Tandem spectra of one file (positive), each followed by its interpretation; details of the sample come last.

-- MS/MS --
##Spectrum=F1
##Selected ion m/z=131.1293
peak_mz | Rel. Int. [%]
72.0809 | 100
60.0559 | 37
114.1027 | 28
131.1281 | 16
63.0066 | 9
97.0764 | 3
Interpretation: [M+H]+ of C5H14N4; probably Agmatine, N=C(N)NCCCCN or a near isomer. Likely class: Organonitrogen compounds. Retention time: 462 s. Energy setting: 30.
Chance of each structure for C5H14N4 [M+H]+: 47% Agmatine, N=C(N)NCCCCN; 53% none of these
Peaks: 131.1281: C5H15N4+ precursor; 114.1027: C5H12N3+ (NH3 lost); 72.0809: C4H10N+ (CH5N3 lost)

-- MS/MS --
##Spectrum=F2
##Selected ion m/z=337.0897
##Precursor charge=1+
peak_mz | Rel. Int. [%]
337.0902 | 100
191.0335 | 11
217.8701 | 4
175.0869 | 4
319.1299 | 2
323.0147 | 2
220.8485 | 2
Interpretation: Composition C11H22KO9+; not identified further. This ion alone may not settle the call. Retention time: 469 s. Energy setting: 30.

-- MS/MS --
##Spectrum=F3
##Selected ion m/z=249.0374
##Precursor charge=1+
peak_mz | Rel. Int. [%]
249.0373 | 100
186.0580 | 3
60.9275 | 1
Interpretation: Composition C7H14KO7+; not identified further. This ion alone may not settle the call. Retention time: 461 s. Energy setting: 30.

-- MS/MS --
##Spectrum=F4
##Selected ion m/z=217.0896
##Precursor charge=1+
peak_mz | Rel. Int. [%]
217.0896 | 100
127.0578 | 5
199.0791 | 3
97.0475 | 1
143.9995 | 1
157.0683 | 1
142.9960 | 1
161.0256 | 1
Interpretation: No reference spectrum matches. Candidate ion formulas, none certain: C10H17O3S+ (58% of fragment height). Assuming C10H17O3S+: fragments: 199.0791 C10H15O2S+, 157.0683 C8H13OS+, 127.0578 C7H11S+. Mass differences fit H2O to 199.0791, C2H4O2 to 157.0683. Retention time: 461 s. Energy setting: 30.

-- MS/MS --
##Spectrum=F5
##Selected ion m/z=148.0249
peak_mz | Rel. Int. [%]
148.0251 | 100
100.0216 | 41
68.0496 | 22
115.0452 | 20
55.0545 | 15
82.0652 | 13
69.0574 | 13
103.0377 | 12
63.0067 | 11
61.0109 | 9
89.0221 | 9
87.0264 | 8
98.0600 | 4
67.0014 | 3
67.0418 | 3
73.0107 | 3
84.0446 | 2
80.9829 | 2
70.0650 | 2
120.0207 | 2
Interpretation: Best ion formula, uncertain: C5H10NS2+. The call may need more than this one scan. The spectrum may be mixed. Retention time: 465 s. Energy setting: 30.
Peaks: 148.0251: C5H10NS2+ precursor; 100.0216: C4H6NS+ (CH4S lost); 87.0264: C4H7S+ (CH3NS lost); 82.0652: C5H8N+ (H2S2 lost); 80.9829: CH5S2+ (C4H5N lost); 73.0107: C3H5S+ (C2H5NS lost); 70.0650: C4H8N+ (CH2S2 lost); 68.0496: C4H6N+ (CH4S2 lost); 61.0109: C2H5S+ (C3H5NS lost); 55.0545: C4H7+ (CH3NS2 lost)

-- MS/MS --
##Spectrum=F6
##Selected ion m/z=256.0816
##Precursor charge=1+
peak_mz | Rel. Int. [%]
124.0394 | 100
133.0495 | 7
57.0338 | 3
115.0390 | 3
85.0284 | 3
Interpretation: [M]+ of C11H14NO6, probably ribosylnicotinic acid, O=C([O-])c1ccc[n+](C2OC(CO)C(O)C2O)c1. Likely class: Organooxygen compounds. Retention time: 470 s. Energy setting: 30.
Chance of each structure for C11H13NO6 [M]+: 83% ribosylnicotinic acid, O=C([O-])c1ccc[n+](C2OC(CO)C(O)C2O)c1; 17% none of these
Peaks: 133.0495: C5H9O4+; 124.0394: C6H6NO2+

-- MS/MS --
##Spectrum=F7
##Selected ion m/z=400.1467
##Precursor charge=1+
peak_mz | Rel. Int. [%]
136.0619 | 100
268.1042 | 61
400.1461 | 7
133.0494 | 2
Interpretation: Tentatively Nc1ncnc2c1ncn2C1OC(COC2OC(CO)C(O)C2O)C(O)C1O or a related isomer (C15H21N5O8, [M+H]+). Likely class: Purine nucleosides. Retention time: 468 s. Energy setting: 30.
Chance of each structure for C15H21N5O8 [M+H]+: 34% Nc1ncnc2c1ncn2C1OC(COC2OC(CO)C(O)C2O)C(O)C1O; 18% Nc1ncnc2c1ncn2C1OC(CO)C(OC2OC(CO)C(O)C2O)C1O; 11% Nc1ncnc2c1ncn2C1OC(CO)C(O)C1OC1OC(CO)C(O)C1O; 4% Nc1ncnc2c1ncn2C1OC(COC2OCC(O)C(O)C2O)C(O)C1O; 4% OCC1OC(Nc2ncnc3c2ncn3C2OC(CO)C(O)C2O)C(O)C1O; 29% none of these
Peaks: 400.1461: C15H22N5O8+ precursor; 268.1042: C10H14N5O4+; 136.0619: C5H6N5+

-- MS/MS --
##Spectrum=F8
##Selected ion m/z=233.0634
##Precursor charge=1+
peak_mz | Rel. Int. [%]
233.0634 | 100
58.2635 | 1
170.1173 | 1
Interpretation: Composition C7H14NaO7+; not identified further. A better scan would help confirm this. Retention time: 464 s. Energy setting: 30.

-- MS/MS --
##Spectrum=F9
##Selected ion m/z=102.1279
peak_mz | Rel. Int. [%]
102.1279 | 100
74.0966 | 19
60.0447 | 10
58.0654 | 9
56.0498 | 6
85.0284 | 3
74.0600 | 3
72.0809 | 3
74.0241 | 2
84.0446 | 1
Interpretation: [M+H]+ of C6H15N; best candidate, uncertain: Triethylamine, CCN(CC)CC. Likely class: Organonitrogen compounds. Retention time: 466 s. Energy setting: 30.
Chance of each structure for C6H15N [M+H]+: 68% Triethylamine, CCN(CC)CC; 5% hexylamine, CCCCCCN; 27% none of these
Peaks: 102.1279: C6H16N+ precursor; 74.0966: C4H12N+ (C2H4 lost); 72.0809: C4H10N+ (C2H6 lost); 58.0654: C3H8N+ (C3H8 lost)

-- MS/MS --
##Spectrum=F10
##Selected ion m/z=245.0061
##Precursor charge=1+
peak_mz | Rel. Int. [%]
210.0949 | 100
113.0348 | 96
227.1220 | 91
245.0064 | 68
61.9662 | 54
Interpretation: Best ion formula, uncertain: C7H10KO7+. This ion alone may not settle the call. Some main peaks are unassigned, so the spectrum may be mixed. Retention time: 467 s. Energy setting: 30.

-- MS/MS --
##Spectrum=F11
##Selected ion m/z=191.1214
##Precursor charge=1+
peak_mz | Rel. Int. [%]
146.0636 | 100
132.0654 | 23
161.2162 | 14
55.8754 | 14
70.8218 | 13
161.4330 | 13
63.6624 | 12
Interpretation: Likely formula C8H18N2OS ([M+H]+, ion C8H19N2OS+). Retention time: 463 s. Energy setting: 30.
Peaks: 146.0636: C6H12NOS+ (C2H7N lost)

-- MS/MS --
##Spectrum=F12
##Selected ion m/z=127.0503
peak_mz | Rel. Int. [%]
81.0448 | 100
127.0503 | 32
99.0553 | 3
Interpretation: [M+H]+ of C5H6N2O2, probably 4-imidazoleacetic acid, O=C(O)Cc1cnc[nH]1. Likely class: Azoles. Retention time: 467 s. Energy setting: 30.
Chance of each structure for C5H6N2O2 [M+H]+: 79% 4-imidazoleacetic acid, O=C(O)Cc1cnc[nH]1; 21% none of these
Peaks: 127.0503: C5H7N2O2+ precursor; 81.0448: C4H5N2+ (CH2O2 lost)

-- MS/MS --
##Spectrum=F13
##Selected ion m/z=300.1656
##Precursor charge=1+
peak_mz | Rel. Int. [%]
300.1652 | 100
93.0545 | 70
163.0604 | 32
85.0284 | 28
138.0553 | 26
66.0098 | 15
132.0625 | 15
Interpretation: Best ion formula, uncertain: C11H26NO8+. Retention time: 462 s. Energy setting: 30.
Peaks: 300.1652: C11H26NO8+ precursor; 163.0604: C6H11O5+; 93.0545: C3H9O3+; 85.0284: C4H5O2+; 66.0098: C4H2O+•

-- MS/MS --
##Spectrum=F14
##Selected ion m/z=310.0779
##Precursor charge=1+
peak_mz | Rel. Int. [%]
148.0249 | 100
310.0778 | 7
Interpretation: Best ion formula, uncertain: C11H20NO5S2+. Retention time: 466 s. Energy setting: 30.
Chance of each structure for C11H19NO5S2 [M+H]+: 12% CSC=CCC(=N)SC1OC(CO)C(O)C(O)C1O (in silico); 88% none of these
Peaks: 310.0778: C11H20NO5S2+ precursor; 148.0249: C5H10NS2+

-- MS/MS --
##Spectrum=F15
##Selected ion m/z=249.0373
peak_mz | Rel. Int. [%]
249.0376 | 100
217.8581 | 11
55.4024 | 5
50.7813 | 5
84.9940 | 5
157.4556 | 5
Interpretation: Composition C7H14KO7+; not identified further. This ion alone may not settle the call. Retention time: 465 s. Energy setting: 30.

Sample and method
Source: Arabidopsis thaliana
Mass spectrometer: Thermo Q Exactive HF hybrid Orbitrap
Run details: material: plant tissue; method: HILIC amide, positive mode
Title: Arabidopsis Nit1 knockout metabolomics
